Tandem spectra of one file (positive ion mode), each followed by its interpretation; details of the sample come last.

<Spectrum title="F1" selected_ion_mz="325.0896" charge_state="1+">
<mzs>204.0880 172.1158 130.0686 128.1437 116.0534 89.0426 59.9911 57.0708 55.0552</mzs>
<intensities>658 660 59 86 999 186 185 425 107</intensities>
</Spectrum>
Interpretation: Small ions: 57.0708 C4H9+, 55.0552 C4H7+. Formula: undetermined. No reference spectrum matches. Eluted at 36.7 min.

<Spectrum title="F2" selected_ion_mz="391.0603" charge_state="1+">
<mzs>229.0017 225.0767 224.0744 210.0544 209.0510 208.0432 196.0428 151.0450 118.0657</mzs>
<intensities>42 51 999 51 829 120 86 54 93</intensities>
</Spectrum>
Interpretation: C18H19N2O2S3+; most likely C18H18N2O2S3 as [M+H]+. No structure assigned. Estimated probability 0.75. Eluted at 36.7 min.
Ranked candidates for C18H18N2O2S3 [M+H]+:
CCOC(=O)c1ccc(SSc2nc3ccccc3s2)c(N(C)C)c1 (in silico), p=14%
not listed, p=86%
Peaks:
118.0657: C8H8N+
196.0428: C9H10NO2S+
208.0432: C10H10NO2S+
224.0744: C11H14NO2S+

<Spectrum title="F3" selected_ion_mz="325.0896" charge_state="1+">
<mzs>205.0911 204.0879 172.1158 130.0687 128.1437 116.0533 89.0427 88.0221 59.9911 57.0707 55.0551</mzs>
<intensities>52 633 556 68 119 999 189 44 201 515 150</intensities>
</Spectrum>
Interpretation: Small ions: 57.0707 C4H9+, 55.0551 C4H7+. Formula: undetermined. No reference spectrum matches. Eluted at 36.7 min.

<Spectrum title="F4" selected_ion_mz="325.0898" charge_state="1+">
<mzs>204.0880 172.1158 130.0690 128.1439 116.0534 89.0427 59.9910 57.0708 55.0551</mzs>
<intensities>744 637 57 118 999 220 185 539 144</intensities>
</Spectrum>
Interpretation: Small ions: 57.0708 C4H9+, 55.0551 C4H7+. Formula: undetermined. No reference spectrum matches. Eluted at 36.7 min.

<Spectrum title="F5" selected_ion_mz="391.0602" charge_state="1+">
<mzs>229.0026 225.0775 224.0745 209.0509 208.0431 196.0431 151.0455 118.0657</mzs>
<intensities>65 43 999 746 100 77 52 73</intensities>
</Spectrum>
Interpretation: C18H19N2O2S3+; most likely C18H18N2O2S3 as [M+H]+. No structure assigned. Estimated probability 0.75. Eluted at 36.7 min.
Ranked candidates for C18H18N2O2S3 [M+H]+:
CCOC(=O)c1ccc(SSc2nc3ccccc3s2)c(N(C)C)c1 (in silico), p=14%
not listed, p=86%
Peaks:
118.0657: C8H8N+
196.0431: C9H10NO2S+
208.0431: C10H10NO2S+
224.0745: C11H14NO2S+

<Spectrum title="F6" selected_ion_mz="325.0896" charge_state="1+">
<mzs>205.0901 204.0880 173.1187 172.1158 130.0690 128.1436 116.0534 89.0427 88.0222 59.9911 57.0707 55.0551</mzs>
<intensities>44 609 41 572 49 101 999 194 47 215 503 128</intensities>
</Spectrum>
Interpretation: Small ions: 57.0707 C4H9+, 55.0551 C4H7+. Formula: undetermined. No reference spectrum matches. Eluted at 36.7 min.

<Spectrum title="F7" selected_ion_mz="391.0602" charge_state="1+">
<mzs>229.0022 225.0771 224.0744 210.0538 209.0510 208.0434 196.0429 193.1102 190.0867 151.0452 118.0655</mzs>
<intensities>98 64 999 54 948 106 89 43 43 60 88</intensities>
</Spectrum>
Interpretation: C18H19N2O2S3+; most likely C18H18N2O2S3 as [M+H]+. No structure assigned. Estimated probability 0.75. Eluted at 36.7 min.
Ranked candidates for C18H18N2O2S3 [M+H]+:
CCOC(=O)c1ccc(SSc2nc3ccccc3s2)c(N(C)C)c1 (in silico), p=14%
not listed, p=86%
Peaks:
118.0655: C8H8N+
190.0867: C11H12NO2+
196.0429: C9H10NO2S+
208.0434: C10H10NO2S+
224.0744: C11H14NO2S+

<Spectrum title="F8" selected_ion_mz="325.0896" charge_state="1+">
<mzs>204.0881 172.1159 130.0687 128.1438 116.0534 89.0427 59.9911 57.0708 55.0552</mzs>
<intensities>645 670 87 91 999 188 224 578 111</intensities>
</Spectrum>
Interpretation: Small ions: 57.0708 C4H9+, 55.0552 C4H7+. Formula: undetermined. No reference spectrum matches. Eluted at 36.7 min.

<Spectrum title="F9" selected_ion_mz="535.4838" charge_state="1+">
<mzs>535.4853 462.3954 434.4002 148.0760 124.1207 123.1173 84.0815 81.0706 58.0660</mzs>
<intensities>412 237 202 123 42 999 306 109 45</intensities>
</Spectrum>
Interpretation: Formula candidates: C33H63N2O3+ 0.78. If right, neutral C33H62N2O3, [M+H]+. Assuming C33H63N2O3+: fragments: 462.3954 C29H52NO3+, 434.4002 C28H52NO2+, 148.0760 C9H10NO+, 123.1173 C9H15+, 84.0815 C5H10N+, 81.0706 C6H9+, 58.0660 C3H8N+. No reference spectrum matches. Eluted at 36.7 min.

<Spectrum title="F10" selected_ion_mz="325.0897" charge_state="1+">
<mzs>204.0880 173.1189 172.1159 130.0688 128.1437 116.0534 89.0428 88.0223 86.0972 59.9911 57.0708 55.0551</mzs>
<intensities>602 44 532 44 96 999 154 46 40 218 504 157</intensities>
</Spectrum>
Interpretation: Small ions: 57.0708 C4H9+, 55.0551 C4H7+. Formula: undetermined. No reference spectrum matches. Eluted at 36.7 min.

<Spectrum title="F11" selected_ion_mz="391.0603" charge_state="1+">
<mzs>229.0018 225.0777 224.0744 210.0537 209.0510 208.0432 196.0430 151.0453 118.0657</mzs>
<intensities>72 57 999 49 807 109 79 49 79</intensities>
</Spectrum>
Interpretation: C18H19N2O2S3+; most likely C18H18N2O2S3 as [M+H]+. No structure assigned. Estimated probability 0.75. Eluted at 36.7 min.
Ranked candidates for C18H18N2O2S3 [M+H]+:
CCOC(=O)c1ccc(SSc2nc3ccccc3s2)c(N(C)C)c1 (in silico), p=14%
not listed, p=86%
Peaks:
118.0657: C8H8N+
196.0430: C9H10NO2S+
208.0432: C10H10NO2S+
224.0744: C11H14NO2S+

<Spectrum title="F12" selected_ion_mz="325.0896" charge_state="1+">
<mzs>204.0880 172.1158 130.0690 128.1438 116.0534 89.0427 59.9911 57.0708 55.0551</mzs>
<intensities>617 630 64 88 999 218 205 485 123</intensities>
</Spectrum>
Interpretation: Small ions: 57.0708 C4H9+, 55.0551 C4H7+. Formula: undetermined. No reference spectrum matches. Eluted at 36.8 min.

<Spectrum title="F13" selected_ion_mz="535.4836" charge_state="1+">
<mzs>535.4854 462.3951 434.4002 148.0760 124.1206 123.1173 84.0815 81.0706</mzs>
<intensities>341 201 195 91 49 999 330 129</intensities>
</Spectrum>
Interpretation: Formula candidates: C33H63N2O3+ 0.85. If right, neutral C33H62N2O3, [M+H]+. Assuming C33H63N2O3+: fragments: 462.3951 C29H52NO3+, 434.4002 C28H52NO2+, 148.0760 C9H10NO+, 123.1173 C9H15+, 84.0815 C5H10N+, 81.0706 C6H9+. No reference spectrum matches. Eluted at 36.8 min.

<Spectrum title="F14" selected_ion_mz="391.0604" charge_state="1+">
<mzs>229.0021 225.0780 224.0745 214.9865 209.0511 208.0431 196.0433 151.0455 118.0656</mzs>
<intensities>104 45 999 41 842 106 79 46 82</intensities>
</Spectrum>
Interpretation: C18H19N2O2S3+; most likely C18H18N2O2S3 as [M+H]+. No structure assigned. Estimated probability 0.75. Eluted at 36.8 min.
Ranked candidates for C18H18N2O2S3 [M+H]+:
CCOC(=O)c1ccc(SSc2nc3ccccc3s2)c(N(C)C)c1 (in silico), p=14%
not listed, p=86%
Peaks:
118.0656: C8H8N+
196.0433: C9H10NO2S+
208.0431: C10H10NO2S+
224.0745: C11H14NO2S+

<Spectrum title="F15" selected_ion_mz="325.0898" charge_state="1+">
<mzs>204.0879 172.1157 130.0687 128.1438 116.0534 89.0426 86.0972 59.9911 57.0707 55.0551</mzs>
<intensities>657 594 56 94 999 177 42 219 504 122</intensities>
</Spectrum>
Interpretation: Small ions: 57.0707 C4H9+, 55.0551 C4H7+. Formula: undetermined. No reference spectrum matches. Eluted at 36.8 min.

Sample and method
Source given for the study: environmental samples
Sample metadata: method: hydroxyl derivatization
Project: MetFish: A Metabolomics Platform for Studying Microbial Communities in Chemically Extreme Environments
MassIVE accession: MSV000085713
